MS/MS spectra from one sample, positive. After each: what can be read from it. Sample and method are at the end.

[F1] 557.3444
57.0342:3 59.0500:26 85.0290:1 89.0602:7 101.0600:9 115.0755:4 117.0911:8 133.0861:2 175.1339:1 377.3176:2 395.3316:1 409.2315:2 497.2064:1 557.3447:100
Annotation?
Low-mass fragments fit 133.0861 C6H13O3+, 117.0911 C6H13O2+, 115.0755 C6H11O2+, 101.0600 C5H9O2+, 89.0602 C4H9O2+, 85.0290 C4H5O2+. Often a marker: 89.0602 (polyethylene glycol unit); isomers are possible. Elutes at 2508 s.

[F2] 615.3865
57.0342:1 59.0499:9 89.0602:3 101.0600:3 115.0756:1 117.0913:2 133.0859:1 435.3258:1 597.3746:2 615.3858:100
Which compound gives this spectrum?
Precursor loses C6H12O6 to 435.3258. Peaks explained: 101.0600 C5H9O2+, 59.0499 C3H7O+. Best ion formula, uncertain: C34H56NaO8+. Elutes at 2512 s.

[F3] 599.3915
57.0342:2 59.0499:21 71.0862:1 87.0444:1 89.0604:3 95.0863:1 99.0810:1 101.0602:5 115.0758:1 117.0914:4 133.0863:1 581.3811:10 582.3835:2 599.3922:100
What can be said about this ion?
Low-mass fragments fit 117.0914 C6H13O2+, 115.0758 C6H11O2+, 101.0602 C5H9O2+, 89.0604 C4H9O2+. Elutes at 2512 s.

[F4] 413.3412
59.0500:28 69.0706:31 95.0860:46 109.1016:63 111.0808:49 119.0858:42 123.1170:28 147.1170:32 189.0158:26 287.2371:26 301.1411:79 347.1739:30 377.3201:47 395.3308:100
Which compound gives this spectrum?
Fragments: 147.1170 C11H15+, 119.0858 C9H11+, 111.0808 C7H11O+, 109.1016 C8H13+, 95.0860 C7H11+, 69.0706 C5H9+. Likely formula C28H44O2 ([M+H]+, ion C28H45O2+). Elutes at 2514 s.

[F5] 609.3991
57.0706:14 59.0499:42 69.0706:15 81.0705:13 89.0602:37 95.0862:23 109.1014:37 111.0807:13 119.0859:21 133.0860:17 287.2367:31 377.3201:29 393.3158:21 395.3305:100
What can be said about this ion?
Low-mass fragments fit 133.0860 C6H13O3+, 119.0859 C9H11+, 111.0807 C7H11O+, 109.1014 C8H13+, 95.0862 C7H11+, 89.0602 C4H9O2+, 81.0705 C6H9+, 69.0706 C5H9+. Often a marker: 133.0860 (polyethylene glycol unit), 89.0602 (polyethylene glycol unit); isomers are possible. Elutes at 2515 s.

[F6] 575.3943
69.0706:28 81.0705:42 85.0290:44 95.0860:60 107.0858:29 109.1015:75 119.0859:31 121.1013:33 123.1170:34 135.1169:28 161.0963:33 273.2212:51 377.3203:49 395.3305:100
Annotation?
Fragment formulas: 109.1015 C8H13+, 95.0860 C7H11+, 85.0290 C4H5O2+. Likely formula C34H54O7 ([M+H]+, ion C34H55O7+). Elutes at 2517 s.

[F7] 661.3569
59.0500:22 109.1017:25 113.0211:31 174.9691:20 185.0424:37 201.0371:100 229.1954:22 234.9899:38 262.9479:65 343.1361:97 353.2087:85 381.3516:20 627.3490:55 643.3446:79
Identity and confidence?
Likely formula C34H54O11 ([M+Na]+, ion C34H54NaO11+). Elutes at 2518 s.

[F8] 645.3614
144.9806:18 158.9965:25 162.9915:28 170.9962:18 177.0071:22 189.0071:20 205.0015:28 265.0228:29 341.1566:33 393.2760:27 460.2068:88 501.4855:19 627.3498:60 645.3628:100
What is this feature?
No annotation. Elutes at 2519 s.

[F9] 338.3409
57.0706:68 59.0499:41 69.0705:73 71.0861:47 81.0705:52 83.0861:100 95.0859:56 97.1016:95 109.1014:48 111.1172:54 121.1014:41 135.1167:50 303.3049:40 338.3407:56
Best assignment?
Precursor loses H2O + NH3 to 303.3049. Ranked ion formulas (unconfirmed): C22H44NO+ (68% of fragment height). If right, neutral C22H43NO, [M+H]+. If C22H44NO+: main product ions: 97.1016 C7H13+, 83.0861 C6H11+, 69.0705 C5H9+, 57.0706 C4H9+. Elutes at 2521 s.

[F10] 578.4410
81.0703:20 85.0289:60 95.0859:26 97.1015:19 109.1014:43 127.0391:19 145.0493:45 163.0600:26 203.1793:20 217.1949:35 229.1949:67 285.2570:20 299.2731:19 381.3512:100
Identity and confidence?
Fragments: 229.1949 C17H25+, 217.1949 C16H25+, 163.0600 C6H11O5+, 145.0493 C6H9O4+, 109.1014 C8H13+, 85.0289 C4H5O2+. Likely formula C34H56O6 ([M+NH4]+, ion C34H60NO6+). Class: Steroids and steroid derivatives. Elutes at 2521 s.

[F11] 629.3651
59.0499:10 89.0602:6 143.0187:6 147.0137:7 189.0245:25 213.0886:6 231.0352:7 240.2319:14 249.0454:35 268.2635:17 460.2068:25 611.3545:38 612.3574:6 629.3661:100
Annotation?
Low-mass fragments fit 89.0602 C4H9O2+. Often a marker: 89.0602 (polyethylene glycol unit); isomers are possible. Elutes at 2522 s.

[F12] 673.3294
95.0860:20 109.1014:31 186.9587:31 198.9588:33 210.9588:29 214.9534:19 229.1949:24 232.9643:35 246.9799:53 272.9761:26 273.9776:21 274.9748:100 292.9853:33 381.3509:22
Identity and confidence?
Low-mass fragments fit 109.1014 C8H13+, 95.0860 C7H11+. Elutes at 2523 s.

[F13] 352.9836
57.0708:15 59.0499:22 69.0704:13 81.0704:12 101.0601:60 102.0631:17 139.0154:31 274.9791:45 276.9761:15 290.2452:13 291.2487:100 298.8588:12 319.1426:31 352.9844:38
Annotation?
Low-mass fragments fit 101.0601 C5H9O2+, 81.0704 C6H9+, 69.0704 C5H9+. Elutes at 2525 s.

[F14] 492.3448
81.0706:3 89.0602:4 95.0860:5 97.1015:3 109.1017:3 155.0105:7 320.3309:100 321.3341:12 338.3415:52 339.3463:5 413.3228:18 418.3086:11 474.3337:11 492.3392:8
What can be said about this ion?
Assigned ions: 418.3086 C22H45NO4P+, 155.0105 C3H8O5P+, 95.0860 C7H11+. The ion is C25H51NO6P+. Elutes at 2525 s.

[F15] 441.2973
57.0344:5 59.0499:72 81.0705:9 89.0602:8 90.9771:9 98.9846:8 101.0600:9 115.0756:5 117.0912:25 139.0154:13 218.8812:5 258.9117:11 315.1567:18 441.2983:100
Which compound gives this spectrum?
[M+Na]+ of C26H42O4; a weak lead is Diisononyl phthalate, CC(C)CCCCCCOC(=O)c1ccccc1C(=O)OCCCCCCC(C)C or something close to it. Elutes at 2529 s.
Ranked candidates for C26H42O4 [M+Na]+: 0.55 Diisononyl phthalate, CC(C)CCCCCCOC(=O)c1ccccc1C(=O)OCCCCCCC(C)C; 0.08 Dinonyl phthalate, CCCCCCCCCOC(=O)c1ccccc1C(=O)OCCCCCCCCC; 0.07 Bis(3,5,5-trimethylhexyl) phthalate, CC(CCOC(=O)c1ccccc1C(=O)OCCC(C)CC(C)(C)C)CC(C)(C)C; 0.30 none of these

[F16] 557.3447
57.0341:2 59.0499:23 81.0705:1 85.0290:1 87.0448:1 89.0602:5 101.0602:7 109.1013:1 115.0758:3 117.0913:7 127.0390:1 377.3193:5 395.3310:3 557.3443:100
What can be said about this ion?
Low-mass fragments fit 127.0390 C6H7O3+, 117.0913 C6H13O2+, 115.0758 C6H11O2+, 109.1013 C8H13+, 101.0602 C5H9O2+, 89.0602 C4H9O2+, 87.0448 C4H7O2+, 57.0341 C3H5O+. Often a marker: 89.0602 (polyethylene glycol unit); isomers are possible. Elutes at 2530 s.

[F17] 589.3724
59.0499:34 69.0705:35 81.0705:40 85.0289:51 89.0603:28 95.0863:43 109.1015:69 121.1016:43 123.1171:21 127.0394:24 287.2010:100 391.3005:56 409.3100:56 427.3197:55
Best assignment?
Precursor loses C6H12O6 to 409.3100. Best ion formula, uncertain: C34H53O8+. This scan alone may not settle the call. Elutes at 2531 s.

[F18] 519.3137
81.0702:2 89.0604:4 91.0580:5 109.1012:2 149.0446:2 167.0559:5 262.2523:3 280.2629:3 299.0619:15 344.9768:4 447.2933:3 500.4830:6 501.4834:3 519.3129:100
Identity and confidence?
Likely siloxane background ion. Elutes at 2532 s.

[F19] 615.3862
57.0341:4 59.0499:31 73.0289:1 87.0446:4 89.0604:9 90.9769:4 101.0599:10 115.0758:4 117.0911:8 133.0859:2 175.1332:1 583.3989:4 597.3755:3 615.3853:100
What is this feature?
Fragments: 101.0599 C5H9O2+, 59.0499 C3H7O+. Best ion formula, uncertain: C34H56NaO8+. Elutes at 2535 s.

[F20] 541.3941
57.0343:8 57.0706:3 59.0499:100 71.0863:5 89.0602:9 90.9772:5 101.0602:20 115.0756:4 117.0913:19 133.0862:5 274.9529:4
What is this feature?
Fragments: 117.0913 C6H13O2+, 101.0602 C5H9O2+, 59.0499 C3H7O+. Tentatively PPG (9), CC(O)COC(C)COC(C)COC(C)COC(C)COC(C)COC(C)COC(C)COC(C)CO (C27H56O10, [M+H]+). Class: Organooxygen compounds. Elutes at 2537 s.
Ranked candidates for C27H56O10 [M+H]+: 0.63 PPG (9), CC(O)COC(C)COC(C)COC(C)COC(C)COC(C)COC(C)COC(C)COC(C)CO; 0.37 none of these

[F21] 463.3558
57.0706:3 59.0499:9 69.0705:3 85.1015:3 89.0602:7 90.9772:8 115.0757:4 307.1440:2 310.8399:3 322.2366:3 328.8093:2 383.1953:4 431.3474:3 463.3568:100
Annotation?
Low-mass fragments fit 115.0757 C6H11O2+, 89.0602 C4H9O2+, 85.1015 C6H13+, 69.0705 C5H9+. Often a marker: 89.0602 (polyethylene glycol unit); isomers are possible. Elutes at 2546 s.

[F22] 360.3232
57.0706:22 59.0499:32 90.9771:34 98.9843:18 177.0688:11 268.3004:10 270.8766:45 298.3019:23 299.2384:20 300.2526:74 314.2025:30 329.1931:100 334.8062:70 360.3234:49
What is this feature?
The ion is C22H43NNaO+. Another ion of the same compound would help confirm this. Elutes at 2548 s.

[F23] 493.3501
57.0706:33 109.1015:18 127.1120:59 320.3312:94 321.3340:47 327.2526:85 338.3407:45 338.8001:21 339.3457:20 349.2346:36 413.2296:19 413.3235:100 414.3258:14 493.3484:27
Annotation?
The ion is C27H50NaO6+. Elutes at 2549 s.

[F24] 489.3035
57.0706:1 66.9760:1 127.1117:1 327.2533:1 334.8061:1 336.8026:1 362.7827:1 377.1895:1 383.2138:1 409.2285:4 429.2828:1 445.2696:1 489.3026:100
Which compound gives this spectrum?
Precursor loses C2H4O2 to 429.2828. Best ion formula, uncertain: C23H46NaO9+. Another ion of the same compound would help confirm this. Elutes at 2550 s.

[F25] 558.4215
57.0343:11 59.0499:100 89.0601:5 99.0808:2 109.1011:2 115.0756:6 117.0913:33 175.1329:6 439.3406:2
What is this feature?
Tentatively PPG (9), CC(O)COC(C)COC(C)COC(C)COC(C)COC(C)COC(C)COC(C)COC(C)CO (C27H56O10, [M+NH4]+). Class: Organooxygen compounds. Elutes at 2558 s.
Ranked candidates for C27H56O10 [M+NH4]+: 0.58 PPG (9), CC(O)COC(C)COC(C)COC(C)COC(C)COC(C)COC(C)COC(C)COC(C)CO; 0.42 none of these

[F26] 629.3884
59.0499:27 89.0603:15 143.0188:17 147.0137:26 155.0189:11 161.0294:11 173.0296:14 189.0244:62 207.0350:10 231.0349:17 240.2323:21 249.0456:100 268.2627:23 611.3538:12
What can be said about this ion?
Low-mass fragments fit 89.0603 C4H9O2+. Often a marker: 89.0603 (polyethylene glycol unit); isomers are possible. Elutes at 2559 s.

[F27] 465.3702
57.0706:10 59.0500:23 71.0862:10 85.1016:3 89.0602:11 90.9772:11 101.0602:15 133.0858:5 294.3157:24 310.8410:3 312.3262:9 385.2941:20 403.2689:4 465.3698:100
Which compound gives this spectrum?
Low-mass fragments fit 101.0602 C5H9O2+, 89.0602 C4H9O2+, 85.1016 C6H13+, 71.0862 C5H11+. Often a marker: 89.0602 (polyethylene glycol unit); isomers are possible. Elutes at 2561 s.

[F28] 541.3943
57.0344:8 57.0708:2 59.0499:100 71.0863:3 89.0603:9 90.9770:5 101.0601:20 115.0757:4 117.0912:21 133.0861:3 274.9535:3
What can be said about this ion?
Fragments: 117.0912 C6H13O2+, 101.0601 C5H9O2+, 89.0603 C4H9O2+, 59.0499 C3H7O+. Tentatively PPG (9), CC(O)COC(C)COC(C)COC(C)COC(C)COC(C)COC(C)COC(C)COC(C)CO (C27H56O10, [M+H]+). Class: Organooxygen compounds. Elutes at 2563 s.
Ranked candidates for C27H56O10 [M+H]+: 0.63 PPG (9), CC(O)COC(C)COC(C)COC(C)COC(C)COC(C)COC(C)COC(C)COC(C)CO; 0.37 none of these

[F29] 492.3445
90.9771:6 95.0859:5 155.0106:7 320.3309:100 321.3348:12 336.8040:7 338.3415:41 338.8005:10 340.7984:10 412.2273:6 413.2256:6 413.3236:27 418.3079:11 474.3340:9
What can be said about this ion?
Main product ions: 155.0106 C3H8O5P+, 95.0859 C7H11+. The ion is C25H51NO6P+. Elutes at 2563 s.

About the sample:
Sample origin: Bathymodiolus brooksi
Instrument: Q Exactive
Study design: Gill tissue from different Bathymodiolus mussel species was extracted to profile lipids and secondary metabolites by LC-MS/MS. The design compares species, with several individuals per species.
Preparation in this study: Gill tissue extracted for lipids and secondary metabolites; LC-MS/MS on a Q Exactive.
Run details: material: gill tissue
Title: Bathymodiolus comp
